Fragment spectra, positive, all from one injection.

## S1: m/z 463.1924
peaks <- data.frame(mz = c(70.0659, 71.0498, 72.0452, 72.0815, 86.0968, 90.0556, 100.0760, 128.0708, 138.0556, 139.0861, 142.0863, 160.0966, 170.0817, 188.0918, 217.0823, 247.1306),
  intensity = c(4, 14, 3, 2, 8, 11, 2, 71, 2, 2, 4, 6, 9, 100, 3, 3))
Ranked ion formulas (unconfirmed): C19H31N2O11+ (66% of fragment height). If C19H31N2O11+: peaks explained: 188.0918 C8H14NO4+, 170.0817 C8H12NO3+, 160.0966 C7H14NO3+, 128.0708 C6H10NO2+, 90.0556 C3H8NO2+, 86.0968 C5H12N+, 71.0498 C4H7O+. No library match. RT 335 s.

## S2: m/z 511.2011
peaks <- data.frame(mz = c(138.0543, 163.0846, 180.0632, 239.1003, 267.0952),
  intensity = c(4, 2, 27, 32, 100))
Best ion formula, uncertain: C20H32N4NaO10+. RT 336 s.
Peak formulas, by exact mass: 267.0952: C10H16N2NaO5+; 239.1003: C9H16N2NaO4+; 180.0632: C7H11NNaO3+

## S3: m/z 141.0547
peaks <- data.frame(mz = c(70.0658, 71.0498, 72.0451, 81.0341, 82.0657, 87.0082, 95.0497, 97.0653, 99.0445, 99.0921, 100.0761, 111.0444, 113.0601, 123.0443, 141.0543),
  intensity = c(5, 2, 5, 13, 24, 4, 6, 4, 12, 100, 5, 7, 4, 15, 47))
Composition C7H9O3+; not identified further. Some main peaks are unassigned, so the spectrum may be mixed. RT 338 s.

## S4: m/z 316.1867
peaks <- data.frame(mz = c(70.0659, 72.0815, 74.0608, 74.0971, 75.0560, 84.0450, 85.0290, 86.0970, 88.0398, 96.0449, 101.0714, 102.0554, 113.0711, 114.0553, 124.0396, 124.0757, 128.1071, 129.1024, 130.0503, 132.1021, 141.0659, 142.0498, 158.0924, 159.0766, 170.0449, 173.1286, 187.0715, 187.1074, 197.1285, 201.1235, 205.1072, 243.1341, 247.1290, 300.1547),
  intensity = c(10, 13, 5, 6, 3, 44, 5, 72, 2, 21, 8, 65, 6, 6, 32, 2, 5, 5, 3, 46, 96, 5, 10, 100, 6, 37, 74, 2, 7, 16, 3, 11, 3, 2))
Best ion formula, uncertain: C14H26N3O5+. RT 338 s.
Peak formulas, by exact mass: 243.1341: C11H19N2O4+; 201.1235: C9H17N2O3+; 197.1285: C10H17N2O2+; 187.0715: C7H11N2O4+; 173.1286: C8H17N2O2+; 170.0449: C7H8NO4+; 159.0766: C6H11N2O3+; 158.0924: C6H12N3O2+; 142.0498: C6H8NO3+; 141.0659: C6H9N2O2+; 132.1021: C6H14NO2+; 129.1024: C6H13N2O+; 128.1071: C7H14NO+; 124.0396: C6H6NO2+; 114.0553: C5H8NO2+; 113.0711: C5H9N2O+; 102.0554: C4H8NO2+; 101.0714: C4H9N2O+; 96.0449: C5H6NO+; 86.0970: C5H12N+; 85.0290: C4H5O2+; 84.0450: C4H6NO+; 74.0971: C4H12N+; 74.0608: C3H8NO+; 72.0815: C4H10N+; 70.0659: C4H8N+

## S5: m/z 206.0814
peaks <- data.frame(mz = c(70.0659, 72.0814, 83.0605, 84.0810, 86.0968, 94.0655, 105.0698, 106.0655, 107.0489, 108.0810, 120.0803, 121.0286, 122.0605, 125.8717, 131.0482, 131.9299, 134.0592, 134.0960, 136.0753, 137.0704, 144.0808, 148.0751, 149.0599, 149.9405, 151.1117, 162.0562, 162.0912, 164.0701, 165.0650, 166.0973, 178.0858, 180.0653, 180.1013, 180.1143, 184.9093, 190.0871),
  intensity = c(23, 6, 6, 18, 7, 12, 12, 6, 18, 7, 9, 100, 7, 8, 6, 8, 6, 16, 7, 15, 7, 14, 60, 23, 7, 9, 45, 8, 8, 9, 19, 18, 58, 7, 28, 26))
Best ion formula, uncertain: C11H12NO3+. RT 339 s.
Peak formulas, by exact mass: 180.0653: C9H10NO3+; 178.0858: C10H12NO2+; 164.0701: C9H10NO2+; 162.0912: C10H12NO+; 149.0599: C9H9O2+; 148.0751: C9H10NO+; 144.0808: C10H10N+; 136.0753: C8H10NO+; 134.0960: C9H12N+; 134.0592: C8H8NO+; 122.0605: C7H8NO+; 121.0286: C7H5O2+; 120.0803: C8H10N+; 108.0810: C7H10N+; 107.0489: C7H7O+; 106.0655: C7H8N+; 105.0698: C8H9+; 94.0655: C6H8N+; 70.0659: C4H8N+

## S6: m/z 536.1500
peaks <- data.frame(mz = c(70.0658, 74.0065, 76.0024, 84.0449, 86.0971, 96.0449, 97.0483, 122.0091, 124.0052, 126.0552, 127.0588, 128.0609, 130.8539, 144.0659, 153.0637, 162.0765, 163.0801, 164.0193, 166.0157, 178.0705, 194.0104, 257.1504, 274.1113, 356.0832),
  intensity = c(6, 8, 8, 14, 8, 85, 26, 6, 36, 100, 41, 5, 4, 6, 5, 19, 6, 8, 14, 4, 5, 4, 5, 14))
Small ions: 162.0765 C6H12NO4+, 144.0659 C6H10NO3+, 126.0552 C6H8NO2+, 96.0449 C5H6NO+, 84.0449 C4H6NO+. Formula: undetermined. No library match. RT 340 s.

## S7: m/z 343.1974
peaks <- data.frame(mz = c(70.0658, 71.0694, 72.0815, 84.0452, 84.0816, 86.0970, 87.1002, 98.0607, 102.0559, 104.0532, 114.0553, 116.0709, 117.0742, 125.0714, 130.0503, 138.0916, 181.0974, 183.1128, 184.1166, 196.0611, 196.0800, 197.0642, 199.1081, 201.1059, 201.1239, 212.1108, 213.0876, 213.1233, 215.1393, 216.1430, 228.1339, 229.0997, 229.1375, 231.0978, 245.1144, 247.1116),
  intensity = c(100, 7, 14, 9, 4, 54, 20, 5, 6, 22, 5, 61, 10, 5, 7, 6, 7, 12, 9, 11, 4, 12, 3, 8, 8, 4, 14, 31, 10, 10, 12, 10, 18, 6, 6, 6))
Small ions: 138.0916 C8H12NO+, 130.0503 C5H8NO3+, 116.0709 C5H10NO2+, 86.0970 C5H12N+. Formula: undetermined. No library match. RT 341 s.

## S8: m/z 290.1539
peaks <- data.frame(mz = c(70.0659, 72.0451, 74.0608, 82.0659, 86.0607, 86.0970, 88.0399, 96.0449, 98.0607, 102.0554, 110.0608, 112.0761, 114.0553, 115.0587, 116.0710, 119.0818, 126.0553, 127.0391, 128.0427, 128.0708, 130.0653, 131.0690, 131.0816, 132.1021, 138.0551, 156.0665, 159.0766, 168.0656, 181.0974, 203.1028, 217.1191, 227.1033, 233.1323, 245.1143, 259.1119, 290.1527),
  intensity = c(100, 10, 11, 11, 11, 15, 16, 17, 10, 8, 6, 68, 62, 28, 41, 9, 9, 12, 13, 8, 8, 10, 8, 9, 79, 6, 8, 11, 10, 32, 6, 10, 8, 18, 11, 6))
Mass differences fit CH5N to 259.1119. Small ions: 159.0766 C6H11N2O3+, 132.1021 C6H14NO2+, 131.0816 C5H11N2O2+, 130.0653 C9H8N+, 128.0708 C6H10NO2+, 127.0391 C6H7O3+, 126.0553 C6H8NO2+, 119.0818 C4H11N2O2+, 116.0710 C5H10NO2+, 114.0553 C5H8NO2+, 112.0761 C6H10NO+, 102.0554 C4H8NO2+, 96.0449 C5H6NO+. Formula: undetermined. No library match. RT 342 s.

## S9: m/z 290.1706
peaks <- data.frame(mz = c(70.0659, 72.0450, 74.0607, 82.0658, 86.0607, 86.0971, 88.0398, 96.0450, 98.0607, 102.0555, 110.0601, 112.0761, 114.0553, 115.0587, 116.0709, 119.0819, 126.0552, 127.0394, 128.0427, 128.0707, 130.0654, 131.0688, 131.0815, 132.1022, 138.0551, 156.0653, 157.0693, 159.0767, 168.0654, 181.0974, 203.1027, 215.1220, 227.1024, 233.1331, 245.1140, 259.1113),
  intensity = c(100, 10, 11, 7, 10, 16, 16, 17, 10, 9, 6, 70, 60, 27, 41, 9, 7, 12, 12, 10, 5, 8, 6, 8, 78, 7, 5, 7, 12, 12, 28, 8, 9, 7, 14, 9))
Best ion formula, uncertain: C12H24N3O5+. RT 343 s.
Peak formulas, by exact mass: 245.1140: C10H17N2O5+; 227.1024: C10H15N2O4+; 203.1027: C8H15N2O4+; 181.0974: C9H13N2O2+; 159.0767: C6H11N2O3+; 156.0653: C7H10NO3+; 138.0551: C7H8NO2+; 132.1022: C6H14NO2+; 131.0815: C5H11N2O2+; 130.0654: C9H8N+; 128.0707: C6H10NO2+; 127.0394: C6H7O3+; 126.0552: C6H8NO2+; 119.0819: C4H11N2O2+; 116.0709: C5H10NO2+; 114.0553: C5H8NO2+; 112.0761: C6H10NO+; 110.0601: C6H8NO+; 102.0555: C4H8NO2+; 98.0607: C5H8NO+; 96.0450: C5H6NO+; 88.0398: C3H6NO2+; 86.0971: C5H12N+; 86.0607: C4H8NO+; 82.0658: C5H8N+; 74.0607: C3H8NO+; 72.0450: C3H6NO+; 70.0659: C4H8N+

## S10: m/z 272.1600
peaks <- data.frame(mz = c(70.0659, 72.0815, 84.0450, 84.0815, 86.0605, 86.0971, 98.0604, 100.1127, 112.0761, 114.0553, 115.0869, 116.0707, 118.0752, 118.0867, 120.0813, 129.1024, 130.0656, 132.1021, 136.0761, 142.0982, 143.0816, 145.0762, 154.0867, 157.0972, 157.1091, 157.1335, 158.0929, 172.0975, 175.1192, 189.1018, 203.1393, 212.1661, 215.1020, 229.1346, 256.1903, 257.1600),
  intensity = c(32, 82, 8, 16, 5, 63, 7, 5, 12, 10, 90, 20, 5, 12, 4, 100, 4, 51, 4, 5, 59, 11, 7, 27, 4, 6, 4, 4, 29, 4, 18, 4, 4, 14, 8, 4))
Best ion formula, uncertain: C12H22N3O4+. Another ion of the same compound would help confirm this. RT 343 s.
Peak formulas, by exact mass: 215.1020: C9H15N2O4+; 203.1393: C9H19N2O3+; 172.0975: C8H14NO3+; 157.1335: C8H17N2O+; 157.0972: C7H13N2O2+; 154.0867: C8H12NO2+; 145.0762: C9H9N2+; 143.0816: C6H11N2O2+; 142.0982: C6H12N3O+; 132.1021: C6H14NO2+; 129.1024: C6H13N2O+; 118.0867: C5H12NO2+; 116.0707: C5H10NO2+; 115.0869: C5H11N2O+; 114.0553: C5H8NO2+; 112.0761: C6H10NO+; 100.1127: C6H14N+; 98.0604: C5H8NO+; 86.0971: C5H12N+; 86.0605: C4H8NO+; 84.0815: C5H10N+; 84.0450: C4H6NO+; 72.0815: C4H10N+; 70.0659: C4H8N+

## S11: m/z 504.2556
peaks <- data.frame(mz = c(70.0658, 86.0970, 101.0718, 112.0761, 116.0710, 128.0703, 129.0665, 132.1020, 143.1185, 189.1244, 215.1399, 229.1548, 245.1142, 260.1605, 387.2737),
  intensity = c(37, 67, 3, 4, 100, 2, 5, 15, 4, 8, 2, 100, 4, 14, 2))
Best ion formula, uncertain: C22H38N3O10+. RT 344 s.
Peak formulas, by exact mass: 260.1605: C11H22N3O4+; 245.1142: C10H17N2O5+; 229.1548: C11H21N2O3+; 189.1244: C8H17N2O3+; 143.1185: C7H15N2O+; 132.1020: C6H14NO2+; 129.0665: C5H9N2O2+; 116.0710: C5H10NO2+; 112.0761: C6H10NO+; 86.0970: C5H12N+; 70.0658: C4H8N+

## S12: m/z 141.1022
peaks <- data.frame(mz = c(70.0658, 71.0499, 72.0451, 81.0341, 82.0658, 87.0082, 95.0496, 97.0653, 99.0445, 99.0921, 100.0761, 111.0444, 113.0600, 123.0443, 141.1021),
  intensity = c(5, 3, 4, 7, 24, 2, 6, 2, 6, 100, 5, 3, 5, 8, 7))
Likely formula C7H12N2O ([M+H]+, ion C7H13N2O+). RT 345 s.
Peak formulas, by exact mass: 141.1021: C7H13N2O+ (precursor); 100.0761: C5H10NO+; 99.0921: C5H11N2+; 95.0496: C6H7O+; 82.0658: C5H8N+; 81.0341: C5H5O+; 70.0658: C4H8N+
Structure candidates for C7H12N2O [M+H]+, most likely first: N-(4-cyanobutyl)acetamide, CC(=O)NCCCCC#N 0.45; other 0.55

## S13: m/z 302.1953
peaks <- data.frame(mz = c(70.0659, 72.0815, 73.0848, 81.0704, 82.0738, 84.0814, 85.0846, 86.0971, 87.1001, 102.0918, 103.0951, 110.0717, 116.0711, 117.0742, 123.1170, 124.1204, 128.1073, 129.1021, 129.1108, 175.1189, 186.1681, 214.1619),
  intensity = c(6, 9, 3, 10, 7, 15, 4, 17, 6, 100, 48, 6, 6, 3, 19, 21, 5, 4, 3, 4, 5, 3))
Tentatively CC1(C)CC(OC(=O)CCC(=O)O)CC(C)(C)N1CCO (C15H27NO5, [M+H]+). RT 346 s.
Peak formulas, by exact mass: 128.1073: C7H14NO+; 123.1170: C9H15+; 116.0711: C5H10NO2+; 102.0918: C5H12NO+; 86.0971: C5H12N+; 84.0814: C5H10N+; 81.0704: C6H9+; 72.0815: C4H10N+; 70.0659: C4H8N+
Structure candidates for C15H27NO5 [M+H]+, most likely first: CC1(C)CC(OC(=O)CCC(=O)O)CC(C)(C)N1CCO 0.60; CC1(C)CC(O)CC(C)(C)N1CCOC(=O)CCC(=O)O 0.05; CCON1C(C)(C)CC(OC(=O)CCC(=O)O)CC1(C)C 0.04; CC(O)N1C(C)(C)CC(OC(=O)CCC(=O)O)CC1(C)C 0.03; other 0.28

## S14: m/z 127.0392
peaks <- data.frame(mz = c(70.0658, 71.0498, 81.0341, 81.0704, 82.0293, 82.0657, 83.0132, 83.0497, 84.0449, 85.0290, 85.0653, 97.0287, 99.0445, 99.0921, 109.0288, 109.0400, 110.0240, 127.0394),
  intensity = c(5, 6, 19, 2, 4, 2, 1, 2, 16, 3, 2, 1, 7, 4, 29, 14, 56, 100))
Composition C6H7O3+; not identified further. RT 347 s.

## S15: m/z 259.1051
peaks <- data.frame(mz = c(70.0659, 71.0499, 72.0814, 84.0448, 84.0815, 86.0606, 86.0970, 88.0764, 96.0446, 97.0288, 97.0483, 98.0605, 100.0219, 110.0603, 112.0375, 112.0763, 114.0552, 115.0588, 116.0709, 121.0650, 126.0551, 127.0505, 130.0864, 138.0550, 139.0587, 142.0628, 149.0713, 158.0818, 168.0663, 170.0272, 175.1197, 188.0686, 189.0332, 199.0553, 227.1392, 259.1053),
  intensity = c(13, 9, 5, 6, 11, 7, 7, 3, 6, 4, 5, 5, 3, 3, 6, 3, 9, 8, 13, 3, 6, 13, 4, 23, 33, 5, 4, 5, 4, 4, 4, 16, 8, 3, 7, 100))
Likely formula C12H16N2O3 ([M+Na]+, ion C12H16N2NaO3+). Another ion of the same compound would help confirm this. RT 351 s.
Peak formulas, by exact mass: 259.1053: C12H16N2NaO3+ (precursor); 188.0686: C9H11NNaO2+; 168.0663: C8H10NO3+; 158.0818: C7H12NO3+; 149.0713: C8H9N2O+; 142.0628: C8H9NNa+; 138.0550: C7H8NO2+; 130.0864: C6H12NO2+; 127.0505: C5H7N2O2+; 126.0551: C6H8NO2+; 121.0650: C8H9O+; 116.0709: C5H10NO2+; 114.0552: C5H8NO2+; 112.0763: C6H10NO+; 112.0375: C3H7NNaO2+; 110.0603: C6H8NO+; 98.0605: C5H8NO+; 97.0288: C5H5O2+; 96.0446: C5H6NO+; 88.0764: C4H10NO+; 86.0970: C5H12N+; 86.0606: C4H8NO+; 84.0815: C5H10N+; 84.0448: C4H6NO+; 72.0814: C4H10N+; 71.0499: C4H7O+; 70.0659: C4H8N+

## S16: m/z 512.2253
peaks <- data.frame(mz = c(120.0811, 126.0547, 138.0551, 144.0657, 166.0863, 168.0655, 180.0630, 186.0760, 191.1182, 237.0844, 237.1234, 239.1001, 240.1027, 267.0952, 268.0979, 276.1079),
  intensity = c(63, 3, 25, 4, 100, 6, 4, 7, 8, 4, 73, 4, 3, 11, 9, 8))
Small ions: 168.0655 C8H10NO3+, 138.0551 C7H8NO2+, 120.0811 C8H10N+. Formula: undetermined. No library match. RT 355 s.

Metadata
Source: Streptomyces clavuligerus
This injection: strain: ATCC 27064; genotype: wild type
Project: Streptomyces clavuligerus Lab
